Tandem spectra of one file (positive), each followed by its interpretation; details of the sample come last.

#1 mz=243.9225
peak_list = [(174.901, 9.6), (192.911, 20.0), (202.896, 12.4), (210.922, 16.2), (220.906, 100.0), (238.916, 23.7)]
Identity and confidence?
Likely inorganic or metal-containing ion. (p = 0.80). tR 308 s.

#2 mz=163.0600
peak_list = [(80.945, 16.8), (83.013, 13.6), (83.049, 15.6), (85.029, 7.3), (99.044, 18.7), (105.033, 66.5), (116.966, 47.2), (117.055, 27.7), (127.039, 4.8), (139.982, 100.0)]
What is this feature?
The ion is C6H11O5+. Some main peaks are unassigned, so the spectrum may be mixed. tR 310 s.

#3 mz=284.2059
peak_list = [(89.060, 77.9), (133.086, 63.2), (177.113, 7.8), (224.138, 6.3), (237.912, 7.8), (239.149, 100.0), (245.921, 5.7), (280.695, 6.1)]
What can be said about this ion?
[M+NH4]+ of C12H26O6; best candidate, uncertain: 3,6,9,12,15-Pentaoxaheptadecan-1-ol, CCOCCOCCOCCOCCOCCO. Likely class: Organooxygen compounds. (p = 0.54). tR 313 s.
Candidates for C12H26O6 [M+NH4]+, with the chance of each: 0.54 3,6,9,12,15-Pentaoxaheptadecan-1-ol, CCOCCOCCOCCOCCOCCO; 0.46 something else
Annotated peaks: 89.060: C4H9O2+ (C8H21NO4 lost); 133.086: C6H13O3+ (C6H17NO3 lost); 239.149: C10H23O6+ (C2H7N lost)

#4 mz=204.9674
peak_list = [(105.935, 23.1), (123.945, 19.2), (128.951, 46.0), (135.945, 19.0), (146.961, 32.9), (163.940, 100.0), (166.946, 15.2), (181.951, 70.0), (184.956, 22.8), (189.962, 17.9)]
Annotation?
Likely inorganic or metal-containing ion. (p = 0.80). tR 316 s.

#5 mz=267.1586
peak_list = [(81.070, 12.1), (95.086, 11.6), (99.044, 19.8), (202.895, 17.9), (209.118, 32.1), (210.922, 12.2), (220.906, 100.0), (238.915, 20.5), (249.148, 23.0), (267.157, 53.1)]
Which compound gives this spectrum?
Mass differences fit H2O to 249.148. No confident formula. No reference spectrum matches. tR 320 s.

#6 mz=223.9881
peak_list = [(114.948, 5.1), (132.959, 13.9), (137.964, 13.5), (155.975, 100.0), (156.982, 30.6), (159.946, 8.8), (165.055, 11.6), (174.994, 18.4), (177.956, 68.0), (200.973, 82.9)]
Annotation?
Likely inorganic or metal-containing ion. (p = 0.80). tR 327 s.

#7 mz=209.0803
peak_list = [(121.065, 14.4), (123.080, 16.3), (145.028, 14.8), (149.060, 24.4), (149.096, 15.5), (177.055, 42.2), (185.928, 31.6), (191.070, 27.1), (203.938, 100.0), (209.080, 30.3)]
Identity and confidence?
Mass differences fit H2O to 191.070, CH4O to 177.055, C2H4O2 to 149.060, C3H2O3 to 123.080. No confident formula. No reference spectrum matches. tR 333 s.

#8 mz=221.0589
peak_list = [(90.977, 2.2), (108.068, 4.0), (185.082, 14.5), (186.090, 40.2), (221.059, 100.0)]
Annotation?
Ion C10H10ClN4+, likely [M+H]+ of C10H9ClN4; structure open. (p = 0.76). tR 334 s.
Candidates for C10H9ClN4 [M+H]+, with the chance of each: 0.22 4-N-(6-chloropyridazin-3-yl)benzene-1,4-diamine, Nc1ccc(Nc2ccc(Cl)nn2)cc1; 0.03 Nc1ccc(Nc2nccc(Cl)n2)cc1 (in silico); 0.75 something else
Annotated peaks: 108.068: C6H8N2+•; 185.082: C10H9N4+ (HCl lost); 186.090: C10H10N4+•; 221.059: precursor

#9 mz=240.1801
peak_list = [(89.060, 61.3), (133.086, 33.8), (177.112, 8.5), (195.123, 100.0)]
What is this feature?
Likely 3,6,9,12-Tetraoxatetradecan-1-ol, CCOCCOCCOCCOCCO (C10H22O5, [M+NH4]+). (p = 0.73). tR 335 s.
Candidates for C10H22O5 [M+NH4]+, with the chance of each: 0.73 3,6,9,12-Tetraoxatetradecan-1-ol, CCOCCOCCOCCOCCO; 0.27 something else
Annotated peaks: 89.060: C4H9O2+ (C6H17NO3 lost); 177.112: C8H17O4+ (C2H9NO lost); 195.123: C8H19O5+ (C2H7N lost)

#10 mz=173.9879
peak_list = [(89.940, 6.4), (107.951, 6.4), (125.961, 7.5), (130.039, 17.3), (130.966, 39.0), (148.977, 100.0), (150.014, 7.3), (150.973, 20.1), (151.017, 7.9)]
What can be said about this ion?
Likely inorganic or metal-containing ion. (p = 0.80). tR 336 s.

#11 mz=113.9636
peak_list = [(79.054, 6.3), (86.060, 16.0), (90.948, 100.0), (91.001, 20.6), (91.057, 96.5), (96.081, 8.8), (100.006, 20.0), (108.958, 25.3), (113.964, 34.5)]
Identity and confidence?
No confident formula. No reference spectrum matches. tR 356 s.

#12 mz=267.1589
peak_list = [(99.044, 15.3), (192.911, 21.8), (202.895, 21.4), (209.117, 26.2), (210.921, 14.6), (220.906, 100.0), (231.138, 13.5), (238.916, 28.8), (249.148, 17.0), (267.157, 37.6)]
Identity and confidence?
The ion is C15H23O4+. Some main peaks are unassigned, so the spectrum may be mixed. tR 363 s.

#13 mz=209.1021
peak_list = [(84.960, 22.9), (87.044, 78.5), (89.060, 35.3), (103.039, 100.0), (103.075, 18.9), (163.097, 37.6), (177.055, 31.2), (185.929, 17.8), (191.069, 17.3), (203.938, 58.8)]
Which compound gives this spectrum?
Ion formula probably C8H17O6+. (p = 0.89). tR 364 s.
Annotated peaks: 87.044: C4H7O2+ (C4H10O4 lost); 89.060: C4H9O2+ (C4H8O4 lost); 103.039: C4H7O3+ (C4H10O3 lost); 103.075: C5H11O2+ (C3H6O4 lost); 163.097: C7H15O4+ (CH2O2 lost)

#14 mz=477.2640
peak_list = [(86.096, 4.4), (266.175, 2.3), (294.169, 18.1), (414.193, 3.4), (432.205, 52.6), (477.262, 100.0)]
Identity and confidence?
Mass differences fit C2H7N to 432.205. No confident formula. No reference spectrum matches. tR 368 s.

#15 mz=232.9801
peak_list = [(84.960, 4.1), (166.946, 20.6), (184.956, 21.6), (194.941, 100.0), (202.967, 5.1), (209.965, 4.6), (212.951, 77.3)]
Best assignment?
Likely inorganic or metal-containing ion. (p = 0.80). tR 369 s.

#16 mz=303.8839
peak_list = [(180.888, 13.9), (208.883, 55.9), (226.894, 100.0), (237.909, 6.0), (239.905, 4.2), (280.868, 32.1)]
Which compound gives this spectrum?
Likely inorganic or metal-containing ion. (p = 0.80). tR 370 s.

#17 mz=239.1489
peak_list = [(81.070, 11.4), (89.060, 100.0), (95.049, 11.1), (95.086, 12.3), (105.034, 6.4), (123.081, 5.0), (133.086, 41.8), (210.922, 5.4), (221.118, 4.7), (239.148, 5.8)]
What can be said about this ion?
Likely pentaethylene glycol, OCCOCCOCCOCCOCCO (C10H22O6, [M+H]+). Likely class: Organooxygen compounds. (p = 0.75). tR 375 s.
Candidates for C10H22O6 [M+H]+, with the chance of each: 0.75 pentaethylene glycol, OCCOCCOCCOCCOCCO; 0.25 something else
Annotated peaks: 81.070: C6H9+ (C4H14O6 lost); 89.060: C4H9O2+ (*CCOCCO); 95.049: C6H7O+ (C4H16O5 lost); 95.086: C7H11+ (C3H12O6 lost); 105.034: C7H5O+ (C3H18O5 lost); 123.081: C8H11O+ (C2H12O5 lost); 133.086: C6H13O3+ (*CCOCCOCCO); 239.148: precursor

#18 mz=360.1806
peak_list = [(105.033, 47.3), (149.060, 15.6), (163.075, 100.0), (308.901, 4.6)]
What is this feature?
Ion formula probably C20H26NO5+. (p = 0.63). tR 377 s.
Candidates for C20H22O5 [M+NH4]+, with the chance of each: 0.29 Di(propylene glycol) dibenzoate, CC(COCC(C)OC(=O)c1ccccc1)OC(=O)c1ccccc1; 0.19 2-(2-benzoyloxypropoxy)propyl benzoate, CC(COC(=O)c1ccccc1)OCC(C)OC(=O)c1ccccc1; 0.06 2-(1-benzoyloxypropan-2-yloxy)propyl benzoate, CC(COC(=O)c1ccccc1)OC(C)COC(=O)c1ccccc1; 0.04 3-(3-benzoyloxypropoxy)propyl benzoate, O=C(OCCCOCCCOC(=O)c1ccccc1)c1ccccc1; 0.42 something else
Annotated peaks: 105.033: C7H5O+; 149.060: C9H9O2+; 163.075: C10H11O2+ (C10H15NO3 lost)

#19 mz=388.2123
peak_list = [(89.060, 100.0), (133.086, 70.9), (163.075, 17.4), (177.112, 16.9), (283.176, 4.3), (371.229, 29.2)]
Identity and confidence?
Ion formula probably C22H30NO5+. (p = 0.64). tR 378 s.
Annotated peaks: 163.075: C10H11O2+

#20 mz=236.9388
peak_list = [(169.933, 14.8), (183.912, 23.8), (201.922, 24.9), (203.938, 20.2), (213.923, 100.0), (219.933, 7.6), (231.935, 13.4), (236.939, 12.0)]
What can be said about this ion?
Likely inorganic or metal-containing ion. (p = 0.80). tR 386 s.

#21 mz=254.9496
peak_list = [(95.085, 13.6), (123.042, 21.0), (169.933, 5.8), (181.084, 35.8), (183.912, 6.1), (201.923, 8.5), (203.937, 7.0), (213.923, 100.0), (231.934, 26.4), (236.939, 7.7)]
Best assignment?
Likely inorganic or metal-containing ion. (p = 0.80). tR 392 s.

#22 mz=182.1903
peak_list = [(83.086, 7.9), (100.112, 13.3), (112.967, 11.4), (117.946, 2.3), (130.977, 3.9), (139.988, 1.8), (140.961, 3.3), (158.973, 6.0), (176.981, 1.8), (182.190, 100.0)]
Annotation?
The ion is C12H24N+. tR 396 s.

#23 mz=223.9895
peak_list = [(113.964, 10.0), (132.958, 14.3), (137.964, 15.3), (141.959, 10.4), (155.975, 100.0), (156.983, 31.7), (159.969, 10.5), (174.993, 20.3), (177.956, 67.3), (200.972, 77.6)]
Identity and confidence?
Likely inorganic or metal-containing ion. (p = 0.80). tR 397 s.

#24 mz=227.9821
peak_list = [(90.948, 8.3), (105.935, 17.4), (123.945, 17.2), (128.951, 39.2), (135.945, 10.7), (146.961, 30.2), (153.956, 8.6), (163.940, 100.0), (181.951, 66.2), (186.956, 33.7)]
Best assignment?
Likely inorganic or metal-containing ion. (p = 0.80). tR 401 s.

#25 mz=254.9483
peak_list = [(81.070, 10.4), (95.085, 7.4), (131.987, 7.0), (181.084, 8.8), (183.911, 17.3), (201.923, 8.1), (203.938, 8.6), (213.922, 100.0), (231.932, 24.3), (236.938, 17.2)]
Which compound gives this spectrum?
Likely inorganic or metal-containing ion. This scan alone may not settle the call. (p = 0.75). tR 413 s.

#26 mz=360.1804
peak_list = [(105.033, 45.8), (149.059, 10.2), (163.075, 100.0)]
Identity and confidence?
[M+NH4]+ of C20H22O5; a weak lead is Di(propylene glycol) dibenzoate, CC(COCC(C)OC(=O)c1ccccc1)OC(=O)c1ccccc1 or something close to it. Likely class: Benzene and substituted derivatives. (p = 0.67). tR 414 s.
Candidates for C20H22O5 [M+NH4]+, with the chance of each: 0.37 Di(propylene glycol) dibenzoate, CC(COCC(C)OC(=O)c1ccccc1)OC(=O)c1ccccc1; 0.16 2-(2-benzoyloxypropoxy)propyl benzoate, CC(COC(=O)c1ccccc1)OCC(C)OC(=O)c1ccccc1; 0.10 2-(1-benzoyloxypropan-2-yloxy)propyl benzoate, CC(COC(=O)c1ccccc1)OC(C)COC(=O)c1ccccc1; 0.08 3-(3-benzoyloxypropoxy)propyl benzoate, O=C(OCCCOCCCOC(=O)c1ccccc1)c1ccccc1; 0.29 something else
Annotated peaks: 105.033: C7H5O+; 149.059: C9H9O2+; 163.075: C10H11O2+ (C10H15NO3 lost)

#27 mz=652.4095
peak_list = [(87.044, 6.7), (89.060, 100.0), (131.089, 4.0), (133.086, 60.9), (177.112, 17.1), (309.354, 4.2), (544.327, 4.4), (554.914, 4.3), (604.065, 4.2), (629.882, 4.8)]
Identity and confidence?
Likely HO-PEG14-OH, OCCOCCOCCOCCOCCOCCOCCOCCOCCOCCOCCOCCOCCOCCO (C28H58O15, [M+NH4]+). Likely class: Organooxygen compounds. (p = 0.84). tR 419 s.
Candidates for C28H58O15 [M+NH4]+, with the chance of each: 0.84 HO-PEG14-OH, OCCOCCOCCOCCOCCOCCOCCOCCOCCOCCOCCOCCOCCOCCO; 0.16 something else
Annotated peaks: 87.044: C4H7O2+; 89.060: C4H9O2+ (*CCOCCO); 133.086: C6H13O3+ (*CCOCCOCCO); 177.112: C8H17O4+ (*CCOCCOCCOCCO)

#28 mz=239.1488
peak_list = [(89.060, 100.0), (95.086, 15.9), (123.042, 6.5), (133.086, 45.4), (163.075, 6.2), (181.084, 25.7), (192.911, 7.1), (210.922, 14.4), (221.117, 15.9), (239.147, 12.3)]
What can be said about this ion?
[M+H]+ of C10H22O6; a weak lead is pentaethylene glycol, OCCOCCOCCOCCOCCO or something close to it. (p = 0.65). tR 420 s.
Candidates for C10H22O6 [M+H]+, with the chance of each: 0.43 pentaethylene glycol, OCCOCCOCCOCCOCCO; 0.57 something else
Annotated peaks: 89.060: C4H9O2+ (C6H14O4 lost); 95.086: C7H11+ (C3H12O6 lost); 133.086: C6H13O3+ (C4H10O3 lost); 239.147: precursor

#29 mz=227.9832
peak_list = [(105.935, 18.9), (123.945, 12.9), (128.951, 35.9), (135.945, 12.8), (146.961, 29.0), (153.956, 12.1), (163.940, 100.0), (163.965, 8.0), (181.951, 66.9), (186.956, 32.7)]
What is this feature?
Likely inorganic or metal-containing ion. (p = 0.80). tR 425 s.

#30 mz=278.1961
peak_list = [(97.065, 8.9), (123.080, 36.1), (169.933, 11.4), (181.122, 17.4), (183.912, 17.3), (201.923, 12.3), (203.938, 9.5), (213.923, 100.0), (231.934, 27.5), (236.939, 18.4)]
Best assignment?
Ion formula probably C13H28NO5+. Another ion of the same compound would help confirm this. Some main peaks are unassigned, so the spectrum may be mixed. tR 430 s.

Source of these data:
Run details: blank injection
